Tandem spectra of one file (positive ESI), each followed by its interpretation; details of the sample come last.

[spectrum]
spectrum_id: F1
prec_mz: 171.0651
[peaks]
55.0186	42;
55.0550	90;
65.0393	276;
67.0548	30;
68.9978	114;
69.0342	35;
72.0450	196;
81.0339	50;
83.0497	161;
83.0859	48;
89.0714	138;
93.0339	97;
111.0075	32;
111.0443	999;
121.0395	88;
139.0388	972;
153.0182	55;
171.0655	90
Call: Neutral losses: CH4O to 139.0388, C2H4O2 to 111.0443. Ion C8H11O4+, likely [M+H]+ of C8H10O4; structure open. Confidence 0.90. Energy setting: 27.5.

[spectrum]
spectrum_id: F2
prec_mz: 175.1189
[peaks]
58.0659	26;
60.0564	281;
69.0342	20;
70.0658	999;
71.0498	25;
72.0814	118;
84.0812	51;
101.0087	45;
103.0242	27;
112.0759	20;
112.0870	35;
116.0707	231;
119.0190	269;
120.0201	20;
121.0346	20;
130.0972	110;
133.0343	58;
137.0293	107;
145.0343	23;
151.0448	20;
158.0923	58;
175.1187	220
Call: Neutral losses: CH3NO to 130.0972. [M+H]+ of C6H14N4O2, probably Arginine, NC(N)=NCCCC(N)C(=O)O. Confidence 0.84. Energy setting: 27.5.
Ranked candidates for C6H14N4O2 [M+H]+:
  Arginine, NC(N)=NCCCC(N)C(=O)O 0.84
  none of these 0.16

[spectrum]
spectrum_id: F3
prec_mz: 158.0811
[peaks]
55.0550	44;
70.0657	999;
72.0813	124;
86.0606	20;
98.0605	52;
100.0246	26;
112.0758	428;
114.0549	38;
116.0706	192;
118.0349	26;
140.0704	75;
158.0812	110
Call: Neutral losses: C2H2O to 116.0706, CH2O2 to 112.0758, C3H2O3 to 72.0813. [M+H]+ of C7H11NO3, probably N-acetylproline, CC(=O)N1CCCC1C(=O)O. Confidence 0.81. Energy setting: 27.5.
Ranked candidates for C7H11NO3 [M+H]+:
  N-acetylproline, CC(=O)N1CCCC1C(=O)O 0.81
  none of these 0.19

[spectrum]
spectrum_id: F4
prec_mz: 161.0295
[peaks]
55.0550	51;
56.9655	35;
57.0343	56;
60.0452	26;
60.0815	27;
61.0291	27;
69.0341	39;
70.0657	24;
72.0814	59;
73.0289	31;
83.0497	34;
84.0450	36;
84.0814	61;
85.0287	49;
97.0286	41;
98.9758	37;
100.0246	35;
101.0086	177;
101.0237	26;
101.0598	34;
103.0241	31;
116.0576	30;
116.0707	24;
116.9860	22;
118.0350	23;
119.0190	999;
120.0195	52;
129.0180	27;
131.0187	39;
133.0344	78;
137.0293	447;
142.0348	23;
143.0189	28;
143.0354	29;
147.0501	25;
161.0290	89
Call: Reads as magnesium adduct ion (MgC4H9O5+). Confidence 0.83. Energy setting: 27.5.

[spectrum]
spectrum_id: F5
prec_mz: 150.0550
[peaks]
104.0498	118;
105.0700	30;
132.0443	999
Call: Neutral losses: H2O to 132.0443, CH2O2 to 104.0498. Tentatively 3H-indole-2,3-diol, OC1=Nc2ccccc2C1O (C8H7NO2, [M+H]+). Confidence 0.56. Energy setting: 27.5.
Ranked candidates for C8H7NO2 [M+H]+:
  3H-indole-2,3-diol, OC1=Nc2ccccc2C1O 0.56
  2-formylphenylformamide, O=CNc1ccccc1C=O 0.05
  none of these 0.39

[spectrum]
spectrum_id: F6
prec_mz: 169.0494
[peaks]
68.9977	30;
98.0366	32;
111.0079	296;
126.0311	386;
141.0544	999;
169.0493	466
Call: Neutral losses: CO to 141.0544. Tentatively 2,6-Dimethoxyquinone, COC1=CC(=O)C=C(OC)C1=O (C8H8O4, [M+H]+). Class: Organooxygen compounds. Confidence 0.58. Energy setting: 27.5.
Ranked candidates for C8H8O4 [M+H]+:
  2,6-Dimethoxyquinone, COC1=CC(=O)C=C(OC)C1=O 0.58
  2,5-Dimethoxy-1,4-benzoquinone, COC1=CC(=O)C(OC)=CC1=O 0.14
  4,5-dimethoxycyclohexa-3,5-diene-1,2-dione, COC1=CC(=O)C(=O)C=C1OC 0.05
  3,5-dimethoxycyclohexa-3,5-diene-1,2-dione, COC1=CC(=O)C(=O)C(OC)=C1 0.04
  none of these 0.19

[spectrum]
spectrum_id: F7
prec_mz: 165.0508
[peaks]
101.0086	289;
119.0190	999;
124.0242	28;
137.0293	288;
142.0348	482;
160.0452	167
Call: Reads as magnesium adduct ion (MgC6H9N2O2+). Confidence 0.76. Energy setting: 27.5.

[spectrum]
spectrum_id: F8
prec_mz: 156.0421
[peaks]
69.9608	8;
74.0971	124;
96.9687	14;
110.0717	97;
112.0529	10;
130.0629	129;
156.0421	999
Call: Neutral losses: C3H9N to 96.9687. Energy setting: 27.5.

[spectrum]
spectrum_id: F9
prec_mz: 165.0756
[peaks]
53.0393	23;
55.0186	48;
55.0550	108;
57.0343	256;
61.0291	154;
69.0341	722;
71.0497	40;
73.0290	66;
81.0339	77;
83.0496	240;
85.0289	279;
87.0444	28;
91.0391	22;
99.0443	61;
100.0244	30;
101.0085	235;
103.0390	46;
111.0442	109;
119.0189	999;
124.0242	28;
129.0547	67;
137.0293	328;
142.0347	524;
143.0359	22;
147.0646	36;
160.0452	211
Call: Neutral losses: 3 H2O to 111.0442. Ion C6H13O5+, likely [M+H]+ of C6H12O5; structure open. Some main peaks are unassigned, so the spectrum may be mixed. Energy setting: 27.5.

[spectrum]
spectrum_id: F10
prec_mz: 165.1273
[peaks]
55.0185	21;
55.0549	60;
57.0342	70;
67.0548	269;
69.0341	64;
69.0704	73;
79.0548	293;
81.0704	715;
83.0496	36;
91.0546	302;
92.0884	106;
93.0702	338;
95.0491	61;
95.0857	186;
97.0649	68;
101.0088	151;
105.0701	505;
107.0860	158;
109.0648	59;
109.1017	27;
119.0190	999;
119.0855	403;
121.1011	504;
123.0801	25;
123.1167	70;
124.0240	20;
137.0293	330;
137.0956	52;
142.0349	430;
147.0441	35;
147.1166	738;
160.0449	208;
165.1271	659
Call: Neutral losses: H2O to 147.1166, C2H6O to 119.0855. Ion C11H17O+, likely [M+H]+ of C11H16O; structure open. Confidence 0.78. Energy setting: 27.5.
Ranked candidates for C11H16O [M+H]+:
  bicyclo[5.3.1]undec-7-en-2-one, O=C1CCCCC2=CCCC1C2 0.10
  none of these 0.90

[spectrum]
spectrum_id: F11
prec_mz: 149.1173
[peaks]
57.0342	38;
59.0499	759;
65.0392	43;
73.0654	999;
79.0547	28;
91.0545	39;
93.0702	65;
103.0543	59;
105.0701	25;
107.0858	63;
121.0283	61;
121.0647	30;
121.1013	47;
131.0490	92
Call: Ion C7H17O3+, likely [M+H]+ of C7H16O3; structure open. Confidence 0.90. Energy setting: 27.5.

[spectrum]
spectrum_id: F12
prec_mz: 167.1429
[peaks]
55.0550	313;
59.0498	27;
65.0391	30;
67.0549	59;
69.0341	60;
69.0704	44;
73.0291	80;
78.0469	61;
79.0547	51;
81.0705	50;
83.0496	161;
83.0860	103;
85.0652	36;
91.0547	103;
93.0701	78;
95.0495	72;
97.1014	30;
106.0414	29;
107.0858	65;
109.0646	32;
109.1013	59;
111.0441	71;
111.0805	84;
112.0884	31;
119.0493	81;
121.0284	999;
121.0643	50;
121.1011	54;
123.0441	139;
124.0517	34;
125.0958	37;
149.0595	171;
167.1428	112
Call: Composition C11H19O+; not identified further. Some main peaks are unassigned, so the spectrum may be mixed. Energy setting: 27.5.

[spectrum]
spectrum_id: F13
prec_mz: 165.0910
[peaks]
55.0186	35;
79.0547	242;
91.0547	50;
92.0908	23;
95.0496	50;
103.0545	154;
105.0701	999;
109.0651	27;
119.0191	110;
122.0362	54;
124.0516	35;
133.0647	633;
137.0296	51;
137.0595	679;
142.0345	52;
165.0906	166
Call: Neutral losses: C2H4 to 137.0595, CH4O to 133.0647, C2H4O2 to 105.0701. Likely Isoeugenol, CC=Cc1ccc(O)c(OC)c1 or a close isomer (C10H12O2, [M+H]+). Confidence 0.75. Energy setting: 27.5.
Ranked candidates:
  Isoeugenol, CC=Cc1ccc(O)c(OC)c1 as [M+H]+ 0.35
  4-(1-hydroxypropyl)-2-methoxyphenol, CCC(O)c1ccc(O)c(OC)c1 as [M+H-H2O]+ 0.09
  4-[(2S)-2-hydroxypropyl]-2-methoxyphenol, COc1cc(CC(C)O)ccc1O as [M+H-H2O]+ 0.05
  2-methoxy-5-[(E)-prop-1-enyl]phenol, CC=Cc1ccc(OC)c(O)c1 as [M+H]+ 0.03
  none of these 0.48

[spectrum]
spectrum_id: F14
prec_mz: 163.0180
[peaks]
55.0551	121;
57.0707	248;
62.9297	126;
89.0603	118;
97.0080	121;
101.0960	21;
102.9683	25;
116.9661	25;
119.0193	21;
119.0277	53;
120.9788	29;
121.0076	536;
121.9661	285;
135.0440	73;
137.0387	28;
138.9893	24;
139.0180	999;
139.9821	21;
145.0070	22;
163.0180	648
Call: Neutral losses: C2H2O to 121.0076. Energy setting: 27.5.

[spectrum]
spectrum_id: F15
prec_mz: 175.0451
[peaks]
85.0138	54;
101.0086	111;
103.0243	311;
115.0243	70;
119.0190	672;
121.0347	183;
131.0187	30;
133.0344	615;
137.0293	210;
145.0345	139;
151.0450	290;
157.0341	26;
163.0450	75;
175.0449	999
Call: Neutral losses: CH2O to 145.0345, C2H2O to 133.0344, C2H4O2 to 115.0243. Energy setting: 27.5.

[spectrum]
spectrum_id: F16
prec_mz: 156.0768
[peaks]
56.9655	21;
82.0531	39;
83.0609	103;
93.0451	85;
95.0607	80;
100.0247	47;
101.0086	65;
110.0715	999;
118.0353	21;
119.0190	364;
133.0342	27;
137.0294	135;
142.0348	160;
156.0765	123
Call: Neutral losses: CH2O2 to 110.0715. Tentatively histidine, NC(Cc1c[nH]cn1)C(=O)O (C6H9N3O2, [M+H]+). Confidence 0.56. Energy setting: 27.5.
Ranked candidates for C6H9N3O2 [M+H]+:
  histidine, NC(Cc1c[nH]cn1)C(=O)O 0.56
  [2-amino-2-(1H-imidazol-5-yl)ethyl] formate, NC(COC=O)c1cnc[nH]1 0.07
  none of these 0.37

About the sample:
Study organism: Prunus persica
Acquired on: Q Exactive
Study: Reference metabolome of Prunus persica, several tissues, redundant spectra removed
